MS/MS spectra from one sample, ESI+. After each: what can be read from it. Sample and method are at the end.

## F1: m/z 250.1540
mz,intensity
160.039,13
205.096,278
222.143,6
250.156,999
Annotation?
Ion formula probably C13H20N3O2+. (p = 0.64). Elutes at 102 s.
Assigned peaks: 250.156 = C13H20N3O2+ precursor; 205.096 = C11H13N2O2+

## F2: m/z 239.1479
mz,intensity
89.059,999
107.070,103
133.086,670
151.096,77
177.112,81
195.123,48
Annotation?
Likely pentaethylene glycol, OCCOCCOCCOCCOCCO (C10H22O6, [M+H]+). (p = 0.76). Elutes at 103 s.
Structure candidates for C10H22O6 [M+H]+, most likely first: pentaethylene glycol, OCCOCCOCCOCCOCCO (0.76); not listed (0.24)
Assigned peaks: 195.123 = C8H19O5+; 177.112 = C8H17O4+ (*CCOCCOCCOCCO); 151.096 = C6H15O4+ (*OCCOCCOCCO); 133.086 = C6H13O3+ (*CCOCCOCCO); 107.070 = C4H11O3+ (*OCCOCCO); 89.059 = C4H9O2+ (*CCOCCO)

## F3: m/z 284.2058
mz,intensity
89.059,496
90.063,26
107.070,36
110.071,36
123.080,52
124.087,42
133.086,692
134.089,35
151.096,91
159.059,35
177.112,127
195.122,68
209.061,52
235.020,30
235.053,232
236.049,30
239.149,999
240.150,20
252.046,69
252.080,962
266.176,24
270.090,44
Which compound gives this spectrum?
C12H30NO6+; most likely C12H26O6 as [M+NH4]+. No structure assigned. (p = 0.77). Elutes at 107 s.
Assigned peaks: 239.149 = C10H23O6+; 195.122 = C8H19O5+; 151.096 = C6H15O4+; 133.086 = C6H13O3+; 123.080 = C8H11O+; 89.059 = C4H9O2+

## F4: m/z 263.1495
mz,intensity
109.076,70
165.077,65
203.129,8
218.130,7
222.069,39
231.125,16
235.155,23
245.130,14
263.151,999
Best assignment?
Mass differences fit CO to 235.155, CH4O to 231.125, C2H4O2 to 203.129. Small ions: 109.076 C6H9N2+. Elutes at 111 s.

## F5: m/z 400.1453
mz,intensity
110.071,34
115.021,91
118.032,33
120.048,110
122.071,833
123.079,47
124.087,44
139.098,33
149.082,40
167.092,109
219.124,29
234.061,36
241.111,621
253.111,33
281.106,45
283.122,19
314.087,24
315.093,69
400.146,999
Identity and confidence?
Small ions: 167.092 C7H11N4O+, 124.087 C6H10N3+, 122.071 C6H8N3+. Elutes at 112 s.

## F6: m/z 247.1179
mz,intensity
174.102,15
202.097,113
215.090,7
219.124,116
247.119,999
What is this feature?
C12H15N4O2+; most likely C12H14N4O2 as [M+H]+. No structure assigned. (p = 0.76). Elutes at 122 s.
Assigned peaks: 247.119 = C12H15N4O2+ precursor; 219.124 = C11H15N4O+; 202.097 = C11H12N3O+; 174.102 = C10H12N3+

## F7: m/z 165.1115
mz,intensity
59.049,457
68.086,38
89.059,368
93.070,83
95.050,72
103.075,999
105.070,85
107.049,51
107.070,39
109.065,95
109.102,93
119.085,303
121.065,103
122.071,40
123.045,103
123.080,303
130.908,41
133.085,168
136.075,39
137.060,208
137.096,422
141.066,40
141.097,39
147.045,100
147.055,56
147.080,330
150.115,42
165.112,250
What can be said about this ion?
[M+H]+ of C7H16O4; best candidate, uncertain: Triethylene glycol monomethyl ether, COCCOCCOCCO. Class: Organooxygen compounds. (p = 0.64). Elutes at 123 s.
Structure candidates for C7H16O4 [M+H]+, most likely first: Triethylene glycol monomethyl ether, COCCOCCOCCO (0.64); 1-[1-(1-methoxyethoxy)ethoxy]ethanol, COC(C)OC(C)OC(C)O (0.03); not listed (0.33)
Assigned peaks: 165.112 = C7H17O4+ precursor; 133.085 = C6H13O3+; 103.075 = C5H11O2+; 95.050 = C6H7O+; 93.070 = C7H9+; 89.059 = C4H9O2+; 59.049 = C3H7O+

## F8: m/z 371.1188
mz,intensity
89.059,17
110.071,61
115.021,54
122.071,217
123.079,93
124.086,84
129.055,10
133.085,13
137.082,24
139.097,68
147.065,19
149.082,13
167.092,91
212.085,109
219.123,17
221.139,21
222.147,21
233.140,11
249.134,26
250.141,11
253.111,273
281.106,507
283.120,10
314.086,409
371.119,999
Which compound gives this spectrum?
Ranked ion formulas (unconfirmed): C15H23N4O3S2+ 0.27. Small ions: 167.092 C7H11N4O+, 139.097 C6H11N4+, 124.086 C6H10N3+, 122.071 C6H8N3+, 110.071 C5H8N3+. Elutes at 127 s.

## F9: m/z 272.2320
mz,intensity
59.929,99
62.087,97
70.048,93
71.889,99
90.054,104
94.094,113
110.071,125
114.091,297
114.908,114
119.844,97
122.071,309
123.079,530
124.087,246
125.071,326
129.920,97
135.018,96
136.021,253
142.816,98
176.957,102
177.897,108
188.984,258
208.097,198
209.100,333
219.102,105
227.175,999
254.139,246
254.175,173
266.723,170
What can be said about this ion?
Mass differences fit C2H7N to 227.175. Small ions: 114.091 C6H12NO+, 90.054 C3H8NO2+. Elutes at 131 s.

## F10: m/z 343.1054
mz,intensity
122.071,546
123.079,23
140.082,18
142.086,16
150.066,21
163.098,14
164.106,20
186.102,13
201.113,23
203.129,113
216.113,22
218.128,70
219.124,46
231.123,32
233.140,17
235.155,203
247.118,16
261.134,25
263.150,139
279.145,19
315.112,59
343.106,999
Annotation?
Ranked ion formulas (unconfirmed): C13H19N4O5S+ 0.36. Mass differences fit CO to 315.112, SO3 to 263.150. Small ions: 122.071 C6H8N3+. Elutes at 132 s.

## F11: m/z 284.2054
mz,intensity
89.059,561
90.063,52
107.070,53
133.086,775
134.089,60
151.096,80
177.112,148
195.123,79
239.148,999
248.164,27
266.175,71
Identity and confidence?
[M+NH4]+ of C12H26O6; best candidate, uncertain: 3,6,9,12,15-Pentaoxaheptadecan-1-ol, CCOCCOCCOCCOCCOCCO. Class: Organooxygen compounds. (p = 0.54). Elutes at 134 s.
Structure candidates for C12H26O6 [M+NH4]+, most likely first: 3,6,9,12,15-Pentaoxaheptadecan-1-ol, CCOCCOCCOCCOCCOCCO (0.54); not listed (0.46)
Assigned peaks: 239.148 = C10H23O6+; 195.123 = C8H19O5+; 151.096 = C6H15O4+; 133.086 = C6H13O3+; 107.070 = C4H11O3+; 89.059 = C4H9O2+

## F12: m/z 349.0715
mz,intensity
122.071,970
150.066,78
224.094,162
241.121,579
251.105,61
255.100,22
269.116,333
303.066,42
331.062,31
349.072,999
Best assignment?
Ranked ion formulas (unconfirmed): C12H18ClN4O4S+ 0.17. Mass differences fit SO3 to 269.116. Small ions: 122.071 C6H8N3+. Elutes at 140 s.

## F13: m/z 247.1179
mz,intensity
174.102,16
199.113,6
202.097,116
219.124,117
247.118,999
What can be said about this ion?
C12H15N4O2+; most likely C12H14N4O2 as [M+H]+. No structure assigned. (p = 0.76). Elutes at 147 s.
Assigned peaks: 247.118 = C12H15N4O2+ precursor; 219.124 = C11H15N4O+; 202.097 = C11H12N3O+; 174.102 = C10H12N3+

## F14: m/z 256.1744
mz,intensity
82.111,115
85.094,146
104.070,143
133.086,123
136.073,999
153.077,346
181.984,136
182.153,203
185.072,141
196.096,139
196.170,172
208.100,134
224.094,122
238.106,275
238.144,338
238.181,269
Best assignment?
Not annotated. Elutes at 148 s.

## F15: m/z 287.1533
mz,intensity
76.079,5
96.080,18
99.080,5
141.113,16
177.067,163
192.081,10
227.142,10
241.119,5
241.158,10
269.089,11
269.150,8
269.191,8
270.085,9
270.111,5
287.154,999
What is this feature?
Small ions: 141.113 C6H13N4+, 96.080 C6H10N+. Elutes at 151 s.

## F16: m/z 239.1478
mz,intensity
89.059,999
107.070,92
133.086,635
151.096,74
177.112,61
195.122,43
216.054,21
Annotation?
Likely pentaethylene glycol, OCCOCCOCCOCCOCCO (C10H22O6, [M+H]+). Class: Organooxygen compounds. (p = 0.76). Elutes at 154 s.
Structure candidates for C10H22O6 [M+H]+, most likely first: pentaethylene glycol, OCCOCCOCCOCCOCCO (0.76); not listed (0.24)
Assigned peaks: 195.122 = C8H19O5+; 177.112 = C8H17O4+ (*CCOCCOCCOCCO); 151.096 = C6H15O4+ (*OCCOCCOCCO); 133.086 = C6H13O3+ (*CCOCCOCCO); 107.070 = C4H11O3+ (*OCCOCCO); 89.059 = C4H9O2+ (*CCOCCO)

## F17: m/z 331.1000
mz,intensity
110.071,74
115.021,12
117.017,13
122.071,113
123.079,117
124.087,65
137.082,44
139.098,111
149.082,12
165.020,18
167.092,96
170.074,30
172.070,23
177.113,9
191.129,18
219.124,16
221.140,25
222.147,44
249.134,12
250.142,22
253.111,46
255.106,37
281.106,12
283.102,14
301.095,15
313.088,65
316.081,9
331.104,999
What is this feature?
Small ions: 167.092 C7H11N4O+, 149.082 C7H9N4+, 139.098 C6H11N4+, 137.082 C6H9N4+, 124.087 C6H10N3+, 122.071 C6H8N3+, 110.071 C5H8N3+. Elutes at 169 s.

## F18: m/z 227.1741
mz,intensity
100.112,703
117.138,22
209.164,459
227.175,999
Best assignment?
[M+H]+ of C12H22N2O2; best candidate, uncertain: 1,8-diazacyclotetradecane-2,7-dione, O=C1CCCCC(=O)NCCCCCCN1. (p = 0.65). Elutes at 170 s.
Structure candidates for C12H22N2O2 [M+H]+, most likely first: 1,8-diazacyclotetradecane-2,7-dione, O=C1CCCCC(=O)NCCCCCCN1 (0.65); not listed (0.35)
Assigned peaks: 227.175 = C12H23N2O2+ precursor; 209.164 = C12H21N2O+; 100.112 = C6H14N+

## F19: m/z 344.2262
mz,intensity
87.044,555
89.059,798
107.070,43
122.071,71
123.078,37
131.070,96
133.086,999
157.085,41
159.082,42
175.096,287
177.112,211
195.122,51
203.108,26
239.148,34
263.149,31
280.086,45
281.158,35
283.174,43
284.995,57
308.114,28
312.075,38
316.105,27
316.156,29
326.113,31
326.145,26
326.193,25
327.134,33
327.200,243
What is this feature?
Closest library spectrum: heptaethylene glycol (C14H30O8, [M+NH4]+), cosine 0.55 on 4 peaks; too weak to name it. Mass differences fit NH3 to 327.200. Small ions: 133.086 C6H13O3+, 131.070 C6H11O3+, 122.071 C6H8N3+, 89.059 C4H9O2+, 87.044 C4H7O2+. Elutes at 173 s.

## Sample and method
Source given for the study: environmental samples
MS platform: LTQ Orbitrap Elite
Material: bulk seawater dissolved organic matter
Extract: solid phase extraction, PPL 200 mg
Dataset: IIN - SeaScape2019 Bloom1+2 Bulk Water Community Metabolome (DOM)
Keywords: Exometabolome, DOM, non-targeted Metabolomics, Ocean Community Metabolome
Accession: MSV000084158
